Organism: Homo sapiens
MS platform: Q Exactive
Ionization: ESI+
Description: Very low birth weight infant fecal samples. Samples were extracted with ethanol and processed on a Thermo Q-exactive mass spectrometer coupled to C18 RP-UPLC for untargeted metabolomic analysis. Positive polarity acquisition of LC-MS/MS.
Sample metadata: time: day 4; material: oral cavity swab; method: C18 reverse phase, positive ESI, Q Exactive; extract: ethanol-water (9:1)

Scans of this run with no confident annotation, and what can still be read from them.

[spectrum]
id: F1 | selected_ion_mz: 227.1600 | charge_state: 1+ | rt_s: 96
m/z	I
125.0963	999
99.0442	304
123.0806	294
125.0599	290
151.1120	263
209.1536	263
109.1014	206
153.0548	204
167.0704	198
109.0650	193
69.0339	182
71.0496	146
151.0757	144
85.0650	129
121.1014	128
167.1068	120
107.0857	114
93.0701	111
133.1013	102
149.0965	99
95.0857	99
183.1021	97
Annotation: Not annotated.

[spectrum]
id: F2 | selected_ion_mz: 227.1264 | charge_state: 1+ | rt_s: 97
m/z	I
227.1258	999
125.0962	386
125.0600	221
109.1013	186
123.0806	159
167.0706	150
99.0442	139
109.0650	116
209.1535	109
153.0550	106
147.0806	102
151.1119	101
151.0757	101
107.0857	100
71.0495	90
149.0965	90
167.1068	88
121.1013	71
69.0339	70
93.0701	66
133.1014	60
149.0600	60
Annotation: Candidate ion formulas, none certain: C12H19O4+ (score 0.83, explains 95%). If C12H19O4+: fragment formulas: 167.1068 C10H15O2+, 167.0706 C9H11O3+, 153.0550 C8H9O3+, 151.1119 C10H15O+, 151.0757 C9H11O2+, 149.0965 C10H13O+, 149.0600 C9H9O2+, 147.0806 C10H11O+, 133.1014 C10H13+, 125.0962 C8H13O+, 125.0600 C7H9O2+, 123.0806 C8H11O+, 121.1013 C9H13+, 109.1013 C8H13+, 109.0650 C7H9O+, 107.0857 C8H11+, 99.0442 C5H7O2+, 93.0701 C7H9+, 71.0495 C4H7O+, 69.0339 C4H5O+.

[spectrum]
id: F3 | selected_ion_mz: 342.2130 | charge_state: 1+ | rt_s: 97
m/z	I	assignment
181.0497	999	C9H9O4+ (C5H23NO4 lost)
163.0756	824	C10H11O2+ (C4H21NO6 lost)
105.0337	509	C7H5O+
103.0391	309	C4H7O3+
297.1541	246	C12H25O8+ (C2H7N lost)
87.0443	244	C4H7O2+
127.0391	244	C6H7O3+
99.0444	210	C5H7O2+
89.0599	180	C4H9O2+
97.0285	116	C5H5O2+
81.0340	105	C5H5O+
109.0286	101	C6H5O2+
133.0861	99	C6H13O3+
155.0709	94	C8H11O3+ (C6H21NO5 lost)
69.0339	92	C4H5O+
325.1761	88
131.0704	86	C6H11O3+
85.0288	76	C4H5O2+
211.1445	73
140.0473	66
95.0493	60	C6H7O+
175.0965	52	C8H15O4+ (C6H17NO4 lost)
Annotation: Ion C14H32NO8+, likely [M+NH4]+ of C14H28O8; structure open. This scan alone may not settle the call. Confidence 0.81.
Candidates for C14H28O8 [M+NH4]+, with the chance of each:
  CCOC(=O)COCCOCCOCCOCCOCCO (10%)
  other (90%)

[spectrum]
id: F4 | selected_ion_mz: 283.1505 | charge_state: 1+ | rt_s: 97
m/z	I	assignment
283.1511	999	C13H24NaO5+ precursor
89.0599	221	C4H9O2+ (C9H15NaO3 lost)
133.0860	101	C6H13O3+ (C7H11NaO2 lost)
225.1101	59	C10H18NaO4+ (C3H6O lost)
259.0489	43
265.1412	40	C13H22NaO4+ (H2O lost)
241.0388	36
177.1126	18	C8H17O4+ (C5H7NaO lost)
239.1495	15
99.0440	12	C5H7O2+ (C8H17NaO3 lost)
247.1322	9
114.0662	9
95.0493	8
90.0630	8
260.0521	7
226.1138	7
87.0442	7
266.1443	7
109.0649	7
223.0946	7
205.1220	7
97.0649	7
Annotation: Best ion formula, uncertain: C13H24NaO5+. Confidence 0.51.

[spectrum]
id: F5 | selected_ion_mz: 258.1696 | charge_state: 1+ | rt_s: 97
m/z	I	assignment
139.0755	999	C8H11O2+ (C5H13NO2 lost)
99.0442	851	C5H7O2+ (C8H17NO2 lost)
241.0388	793
167.0706	760
102.0916	749
241.1071	709
95.0492	708	C6H7O+ (C7H17NO3 lost)
223.0972	509
129.0549	492	C6H9O3+ (C7H15NO lost)
217.0383	489
109.0651	480	C7H9O+ (C6H15NO3 lost)
215.0594	473
183.0998	440
125.0599	437	C7H9O2+ (C6H15NO2 lost)
153.0914	414	C9H13O2+ (C4H11NO2 lost)
135.0806	397	C9H11O+ (C4H13NO3 lost)
181.0860	390	C10H13O3+ (C3H11NO lost)
195.1017	383	C11H15O3+ (C2H9NO lost)
97.0649	382	C6H9O+ (C7H15NO3 lost)
111.0805	345	C7H11O+ (C6H13NO3 lost)
123.0806	338	C8H11O+ (C5H13NO3 lost)
177.0911	320	C11H13O2+ (C2H11NO2 lost)
Annotation: Best ion formula, uncertain: C13H24NO4+. Confidence 0.79.

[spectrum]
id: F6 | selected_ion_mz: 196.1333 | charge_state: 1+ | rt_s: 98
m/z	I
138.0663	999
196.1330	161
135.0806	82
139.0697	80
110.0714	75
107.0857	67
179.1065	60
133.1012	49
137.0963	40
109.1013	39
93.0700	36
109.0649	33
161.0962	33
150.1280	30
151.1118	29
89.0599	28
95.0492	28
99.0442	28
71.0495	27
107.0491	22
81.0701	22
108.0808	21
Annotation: The ion is C11H18NO2+.

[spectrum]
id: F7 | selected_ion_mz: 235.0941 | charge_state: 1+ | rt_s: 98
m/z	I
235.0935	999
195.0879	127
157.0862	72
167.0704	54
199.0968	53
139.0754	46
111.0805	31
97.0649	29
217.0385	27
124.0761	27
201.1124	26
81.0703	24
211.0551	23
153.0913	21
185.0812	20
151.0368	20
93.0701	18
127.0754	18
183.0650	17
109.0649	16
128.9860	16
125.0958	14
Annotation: Fragments with one fitting formula: 157.0862 C8H13O3+, 124.0761 C7H10NO+, 93.0701 C7H9+, 81.0703 C6H9+.

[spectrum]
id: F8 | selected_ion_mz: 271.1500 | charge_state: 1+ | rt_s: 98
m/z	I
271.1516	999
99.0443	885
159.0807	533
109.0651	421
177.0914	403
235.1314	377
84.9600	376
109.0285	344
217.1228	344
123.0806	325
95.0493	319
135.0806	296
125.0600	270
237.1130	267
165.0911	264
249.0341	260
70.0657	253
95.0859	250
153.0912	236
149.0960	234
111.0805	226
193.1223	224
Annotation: Fragments with one fitting formula: 95.0859 C7H11+, 70.0657 C4H8N+. Often a marker: 70.0657 (proline immonium); isomers are possible.

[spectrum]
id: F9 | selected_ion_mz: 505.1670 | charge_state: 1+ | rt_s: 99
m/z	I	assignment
203.0527	999	C6H12NaO6+
505.1662	336	C23H30NaO11+ precursor
137.0598	153	C8H9O2+
325.1051	132	C17H18NaO5+ (C6H12O6 lost)
223.0603	117	C11H11O5+
123.0444	114	C7H7O2+
244.1310	109
140.0687	97
181.0483	63	C7H10NaO4+
204.0562	46
285.1657	42
217.0384	39
205.0503	34
230.1170	27
138.0629	26
286.1705	24
222.0756	21
121.9827	20
Annotation: Tentatively Hovetrichoside A, COc1cc(C(CO)C(OC2OC(CO)C(O)C(O)C2O)c2ccc(O)c(OC)c2)ccc1O or a related isomer (C23H30O11, [M+Na]+). Class: Stilbenes. Confidence 0.59.
Candidates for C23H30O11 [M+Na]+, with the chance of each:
  Hovetrichoside A, COc1cc(C(CO)C(OC2OC(CO)C(O)C(O)C2O)c2ccc(O)c(OC)c2)ccc1O (59%)
  other (41%)

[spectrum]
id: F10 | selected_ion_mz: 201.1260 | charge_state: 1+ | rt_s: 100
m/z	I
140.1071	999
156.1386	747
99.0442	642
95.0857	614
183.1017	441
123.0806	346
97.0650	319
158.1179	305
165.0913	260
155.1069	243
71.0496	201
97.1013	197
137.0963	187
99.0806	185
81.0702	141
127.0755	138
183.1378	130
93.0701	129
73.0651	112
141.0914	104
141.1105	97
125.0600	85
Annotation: Fragments with one fitting formula: 97.1013 C7H13+, 95.0857 C7H11+, 93.0701 C7H9+, 81.0702 C6H9+, 73.0651 C4H9O+, 71.0496 C4H7O+.

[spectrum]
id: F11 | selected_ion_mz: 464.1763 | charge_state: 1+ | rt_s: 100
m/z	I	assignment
127.0392	999	C6H7O3+
103.0391	777	C4H7O3+
145.0498	659	C6H9O4+
85.0287	615	C4H5O2+
163.0605	282	C6H11O5+
97.0286	226	C5H5O2+
249.0760	219	C13H13O5+
207.0656	188	C11H11O4+
109.0286	179	C6H5O2+
231.0656	166	C13H11O4+
99.0442	140	C5H7O2+
247.0813	104	C10H15O7+
169.0498	81	C8H9O4+
187.0603	79	C8H11O5+
128.0425	65
271.0816	61	C12H15O7+ (C7H15NO5 lost)
146.0532	49
165.0548	46	C9H9O3+
203.0708	42	C12H11O3+
447.3470	40
69.0339	38
205.0707	38
Annotation: Tentatively COc1cc(OC2OC(COC(=O)CC(C)(O)CC(=O)O)C(O)C(O)C2O)ccc1O or a related isomer (C19H26O12, [M+NH4]+). Confidence 0.51.
Candidates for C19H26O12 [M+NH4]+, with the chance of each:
  COc1cc(OC2OC(COC(=O)CC(C)(O)CC(=O)O)C(O)C(O)C2O)ccc1O (28%)
  other (72%)

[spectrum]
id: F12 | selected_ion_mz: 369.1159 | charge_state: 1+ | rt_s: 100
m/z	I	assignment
145.0862	999	C7H13O3+
369.1167	258	C15H22NaO9+ precursor
127.0755	131	C7H11O2+
191.0916	107	C8H15O5+ (C7H7NaO4 lost)
71.0496	100	C4H7O+
131.0704	87	C6H11O3+
137.0598	45	C8H9O2+
167.0709	44	C9H11O3+
335.1345	42
127.0389	36
351.1802	33
113.0600	33
185.0813	15
173.0814	14
69.0339	14
85.0286	14
87.0442	13
99.0442	13
70.0656	12
141.0551	12
85.0650	11
97.0287	11
Annotation: Ion C15H22NaO9+, likely [M+Na]+ of C15H22O9; structure open. This scan alone may not settle the call. Confidence 0.72.

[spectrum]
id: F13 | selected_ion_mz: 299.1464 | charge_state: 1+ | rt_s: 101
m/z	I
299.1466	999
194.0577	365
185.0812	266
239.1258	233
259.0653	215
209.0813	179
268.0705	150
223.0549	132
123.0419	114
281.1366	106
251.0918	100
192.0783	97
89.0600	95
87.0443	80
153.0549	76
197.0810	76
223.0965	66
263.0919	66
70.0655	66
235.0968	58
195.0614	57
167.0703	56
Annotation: Precursor loses H2O to 281.1366, C2H4O2 to 239.1258. Fragments with one fitting formula: 89.0600 C4H9O2+, 87.0443 C4H7O2+, 70.0655 C4H8N+. Often a marker: 89.0600 (polyethylene glycol unit), 70.0655 (proline immonium); isomers are possible.

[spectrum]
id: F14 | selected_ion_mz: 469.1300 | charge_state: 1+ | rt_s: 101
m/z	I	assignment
469.1322	999	C19H26NaO12+ precursor
251.1258	787	C12H20NaO4+
241.1418	145	C11H22NaO4+
209.0810	127	C11H13O4+
192.0784	109	C11H12O3+•
407.1322	109	C18H24NaO9+ (CH2O3 lost)
283.1515	65
252.1280	59
191.0704	54	C11H11O3+
225.1105	52	C10H18NaO4+
299.1472	44
223.0936	42	C10H16NaO4+
181.0509	40
267.1209	37	C12H20NaO5+
179.0703	36	C10H11O3+
85.0284	36	C4H5O2+
408.1362	35
185.0808	35	C9H13O4+
423.8349	34
177.0537	33	C10H9O3+
180.0779	33
127.0397	32	C6H7O3+
Annotation: Ion C19H26NaO12+, likely [M+Na]+ of C19H26O12; structure open. This scan alone may not settle the call. Confidence 0.73.
Candidates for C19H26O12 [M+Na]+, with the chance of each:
  COc1cc(OC2OC(COC(=O)CC(C)(O)CC(=O)O)C(O)C(O)C2O)ccc1O (20%)
  other (80%)

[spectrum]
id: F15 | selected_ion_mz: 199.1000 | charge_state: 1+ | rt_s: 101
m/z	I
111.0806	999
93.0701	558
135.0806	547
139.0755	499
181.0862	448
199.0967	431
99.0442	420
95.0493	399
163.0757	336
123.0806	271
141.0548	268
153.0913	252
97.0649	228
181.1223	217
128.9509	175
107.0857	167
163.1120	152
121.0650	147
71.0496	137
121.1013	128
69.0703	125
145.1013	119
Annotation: Fragments with one fitting formula: 145.1013 C11H13+, 121.1013 C9H13+, 107.0857 C8H11+, 93.0701 C7H9+, 69.0703 C5H9+.
